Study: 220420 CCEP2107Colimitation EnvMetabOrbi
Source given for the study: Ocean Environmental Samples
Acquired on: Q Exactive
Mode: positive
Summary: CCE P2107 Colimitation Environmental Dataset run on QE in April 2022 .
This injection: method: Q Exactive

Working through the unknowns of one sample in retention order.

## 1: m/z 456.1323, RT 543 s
abundant, above 33% of base peak:
420.1550 [C20H28ClNNaO5+ loss of HCl],456.1316 [C20H29Cl2NNaO5+ (precursor)]
less abundant, 8-33%:
83.0493 [C5H7O+],95.0859 [C7H11+],105.0701 [C8H9+],107.0858 [C8H11+],109.0648 [C7H9O+],109.1014 [C8H13+],125.0961 [C8H13O+],133.1015 [C10H13+],135.0808 [C9H11O+],153.0914 [C9H13O2+],161.0625,169.0862 [C9H13O3+],195.1017 [C11H15O3+],213.1117 [C11H17O4+],349.2021 [C20H29O5+],384.1786
-> Likely formula C20H29Cl2NO5 ([M+Na]+, ion C20H29Cl2NNaO5+). (p = 0.88)

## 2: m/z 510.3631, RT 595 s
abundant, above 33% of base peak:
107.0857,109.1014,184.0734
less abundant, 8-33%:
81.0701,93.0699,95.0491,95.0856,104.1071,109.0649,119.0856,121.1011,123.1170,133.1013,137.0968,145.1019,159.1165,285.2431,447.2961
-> Low-mass fragments fit 133.1013 C10H13+, 123.1170 C9H15+, 121.1011 C9H13+, 119.0856 C9H11+, 109.1014 C8H13+, 109.0649 C7H9O+, 107.0857 C8H11+, 104.1071 C5H14NO+, 95.0856 C7H11+, 95.0491 C6H7O+, 93.0699 C7H9+, 81.0701 C6H9+. Commonly read as 104.1071 (choline), though other structures fit. No formula scored well. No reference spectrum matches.

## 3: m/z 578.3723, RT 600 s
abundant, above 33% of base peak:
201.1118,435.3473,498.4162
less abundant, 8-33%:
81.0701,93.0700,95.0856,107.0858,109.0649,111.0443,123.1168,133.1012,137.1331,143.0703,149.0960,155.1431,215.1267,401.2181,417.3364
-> Neutral losses: SO3 to 498.4162. Low-mass fragments fit 155.1431 C10H19O+, 149.0960 C10H13O+, 143.0703 C7H11O3+, 137.1331 C10H17+, 133.1012 C10H13+, 123.1168 C9H15+, 111.0443 C6H7O2+, 109.0649 C7H9O+, 107.0858 C8H11+, 95.0856 C7H11+, 93.0700 C7H9+, 81.0701 C6H9+. No formula scored well. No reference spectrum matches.
